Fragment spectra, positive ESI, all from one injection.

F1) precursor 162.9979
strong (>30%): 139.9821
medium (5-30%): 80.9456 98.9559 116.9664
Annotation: Reads as inorganic or metal-containing ion. Confidence 0.80. RT 4.0 min.

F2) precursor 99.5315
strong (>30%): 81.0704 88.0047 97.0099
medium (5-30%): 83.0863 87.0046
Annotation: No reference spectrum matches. Formula: undetermined. RT 3.9 min.

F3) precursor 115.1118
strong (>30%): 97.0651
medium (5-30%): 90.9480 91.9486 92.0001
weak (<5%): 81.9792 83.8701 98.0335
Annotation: Tentative composition C7H15O+. A better scan would help confirm this. Some main peaks are unassigned, so the spectrum may be mixed. RT 3.9 min.

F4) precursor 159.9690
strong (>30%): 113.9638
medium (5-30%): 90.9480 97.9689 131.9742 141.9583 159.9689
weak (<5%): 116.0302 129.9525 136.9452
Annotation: Reads as inorganic or metal-containing ion. Confidence 0.80. RT 4.0 min.

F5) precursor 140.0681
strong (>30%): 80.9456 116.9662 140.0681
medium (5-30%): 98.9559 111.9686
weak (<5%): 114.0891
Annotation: Reads as inorganic or metal-containing ion. Confidence 0.80. RT 3.8 min.

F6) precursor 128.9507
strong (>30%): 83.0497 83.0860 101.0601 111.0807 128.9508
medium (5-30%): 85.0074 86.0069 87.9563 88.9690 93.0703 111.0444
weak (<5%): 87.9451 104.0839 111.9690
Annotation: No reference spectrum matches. Formula: undetermined. RT 4.0 min.

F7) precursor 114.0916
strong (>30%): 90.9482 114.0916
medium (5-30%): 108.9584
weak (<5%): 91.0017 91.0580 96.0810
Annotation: Ion formula C6H12NO+; adduct and structure open. RT 3.8 min.

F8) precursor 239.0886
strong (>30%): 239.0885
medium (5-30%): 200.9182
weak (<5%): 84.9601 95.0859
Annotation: Ion formula C10H16NaO5+; adduct and structure open. This ion alone may not settle the call. RT 3.9 min.

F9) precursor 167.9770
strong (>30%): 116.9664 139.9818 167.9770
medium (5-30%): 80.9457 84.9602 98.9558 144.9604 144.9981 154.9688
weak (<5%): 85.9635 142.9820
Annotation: Reads as inorganic or metal-containing ion. Confidence 0.80. RT 3.9 min.

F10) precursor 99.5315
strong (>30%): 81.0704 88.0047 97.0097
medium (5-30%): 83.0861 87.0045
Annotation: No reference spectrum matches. Formula: undetermined. RT 4.0 min.

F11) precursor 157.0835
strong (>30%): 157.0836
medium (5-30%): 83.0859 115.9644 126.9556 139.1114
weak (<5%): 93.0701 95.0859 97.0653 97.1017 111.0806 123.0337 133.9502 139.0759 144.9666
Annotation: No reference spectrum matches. Formula: undetermined. RT 3.8 min.

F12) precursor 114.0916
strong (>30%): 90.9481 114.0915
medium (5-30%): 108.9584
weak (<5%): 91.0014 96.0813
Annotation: Ion formula C6H12NO+; adduct and structure open. RT 3.9 min.

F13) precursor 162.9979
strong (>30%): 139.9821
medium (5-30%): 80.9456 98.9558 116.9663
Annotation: Reads as inorganic or metal-containing ion. Confidence 0.80. RT 3.9 min.

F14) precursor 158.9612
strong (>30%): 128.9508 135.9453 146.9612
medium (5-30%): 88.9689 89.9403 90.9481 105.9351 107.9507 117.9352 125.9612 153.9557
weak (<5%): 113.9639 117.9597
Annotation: Reads as inorganic or metal-containing ion. Confidence 0.80. RT 3.8 min.

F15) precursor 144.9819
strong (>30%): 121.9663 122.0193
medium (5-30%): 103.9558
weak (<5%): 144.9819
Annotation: Reads as inorganic or metal-containing ion. Confidence 0.80. RT 3.9 min.

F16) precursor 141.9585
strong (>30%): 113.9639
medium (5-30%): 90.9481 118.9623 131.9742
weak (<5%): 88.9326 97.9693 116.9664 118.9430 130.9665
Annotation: Reads as inorganic or metal-containing ion. Confidence 0.80. RT 4.0 min.

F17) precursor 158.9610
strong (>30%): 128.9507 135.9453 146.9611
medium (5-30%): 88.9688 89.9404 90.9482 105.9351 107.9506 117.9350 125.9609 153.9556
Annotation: Reads as inorganic or metal-containing ion. Confidence 0.80. RT 3.9 min.

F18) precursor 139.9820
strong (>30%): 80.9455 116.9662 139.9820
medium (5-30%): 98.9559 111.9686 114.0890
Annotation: Reads as inorganic or metal-containing ion. Confidence 0.80. RT 4.0 min.

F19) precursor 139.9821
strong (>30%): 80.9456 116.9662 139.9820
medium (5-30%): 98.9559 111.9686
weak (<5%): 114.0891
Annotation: Reads as inorganic or metal-containing ion. Confidence 0.80. RT 3.9 min.

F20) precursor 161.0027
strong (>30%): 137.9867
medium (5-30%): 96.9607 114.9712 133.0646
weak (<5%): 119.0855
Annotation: Reads as inorganic or metal-containing ion. Confidence 0.80. RT 3.9 min.

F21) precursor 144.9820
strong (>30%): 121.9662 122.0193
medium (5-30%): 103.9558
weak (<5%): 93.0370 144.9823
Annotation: Reads as inorganic or metal-containing ion. Confidence 0.80. RT 3.8 min.

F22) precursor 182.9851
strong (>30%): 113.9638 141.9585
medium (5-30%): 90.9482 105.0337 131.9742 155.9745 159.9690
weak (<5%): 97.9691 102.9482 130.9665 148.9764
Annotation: Reads as inorganic or metal-containing ion. Confidence 0.80. RT 3.9 min.

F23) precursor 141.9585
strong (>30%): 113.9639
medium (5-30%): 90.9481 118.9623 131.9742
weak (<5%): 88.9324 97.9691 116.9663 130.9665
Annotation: Reads as inorganic or metal-containing ion. Confidence 0.80. RT 3.9 min.

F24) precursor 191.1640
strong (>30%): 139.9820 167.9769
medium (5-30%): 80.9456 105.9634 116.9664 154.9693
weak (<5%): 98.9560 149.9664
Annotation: Reads as inorganic or metal-containing ion. Confidence 0.80. RT 3.9 min.

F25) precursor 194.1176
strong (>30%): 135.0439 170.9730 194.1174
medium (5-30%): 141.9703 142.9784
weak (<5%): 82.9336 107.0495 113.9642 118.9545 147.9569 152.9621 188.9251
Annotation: Tentative composition C11H16NO2+. A better scan would help confirm this. RT 4.0 min.

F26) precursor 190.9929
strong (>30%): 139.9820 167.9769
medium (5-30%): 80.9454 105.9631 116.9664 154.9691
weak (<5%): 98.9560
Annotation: Reads as inorganic or metal-containing ion. Confidence 0.80. RT 3.9 min.

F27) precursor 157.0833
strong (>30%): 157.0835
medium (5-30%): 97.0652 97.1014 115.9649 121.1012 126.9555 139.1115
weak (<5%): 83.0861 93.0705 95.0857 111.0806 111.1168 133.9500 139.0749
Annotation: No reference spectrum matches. Formula: undetermined. RT 3.9 min.

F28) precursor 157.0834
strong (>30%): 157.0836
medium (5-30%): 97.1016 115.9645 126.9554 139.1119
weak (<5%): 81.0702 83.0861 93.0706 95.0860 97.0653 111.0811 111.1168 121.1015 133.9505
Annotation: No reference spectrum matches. Formula: undetermined. RT 4.0 min.

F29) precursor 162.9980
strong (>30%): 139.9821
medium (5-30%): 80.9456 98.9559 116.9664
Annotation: Reads as inorganic or metal-containing ion. Confidence 0.80. RT 3.8 min.

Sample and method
Organism or sample type: Streptomyces albus
MS platform: Q Exactive
Preparation in this study: Grown on ISP2 agar for 6 days; extracted with butanol or methanol; analysed on a Q Exactive.
Time: 6 days
Strain: ATCC 21838
Medium: ISP2 agar
Project: Streptomyces albus ATCC 21838
Repository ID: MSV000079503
